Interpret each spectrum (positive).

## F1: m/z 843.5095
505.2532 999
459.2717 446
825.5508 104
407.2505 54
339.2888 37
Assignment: Best ion formula, uncertain: C46H77NaO10P+. Observed at 42.1 min.

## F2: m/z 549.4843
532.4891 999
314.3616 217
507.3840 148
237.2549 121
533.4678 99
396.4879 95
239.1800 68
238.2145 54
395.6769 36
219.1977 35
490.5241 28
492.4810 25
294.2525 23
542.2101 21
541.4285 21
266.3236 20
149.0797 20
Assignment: The ion is C35H65O4+. A better scan would help confirm this. Observed at 42.1 min.

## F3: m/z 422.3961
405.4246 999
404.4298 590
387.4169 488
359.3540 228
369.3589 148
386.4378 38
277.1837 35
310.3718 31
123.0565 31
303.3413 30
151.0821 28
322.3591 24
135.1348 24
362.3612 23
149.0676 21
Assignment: Best ion formula, uncertain: C27H52NO2+. A better scan would help confirm this. Much of the strong signal is not assigned to this ion. Observed at 42.1 min.

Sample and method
Organism or sample type: Homo sapiens
MS platform: LTQ Orbitrap Velos
Preparation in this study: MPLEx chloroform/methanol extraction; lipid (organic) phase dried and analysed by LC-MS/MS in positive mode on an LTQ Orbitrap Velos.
Sample: material: Calu-3 2B4 cells; method: lipidomics, positive mode; treatment: mock infection; time: 7 hours
Data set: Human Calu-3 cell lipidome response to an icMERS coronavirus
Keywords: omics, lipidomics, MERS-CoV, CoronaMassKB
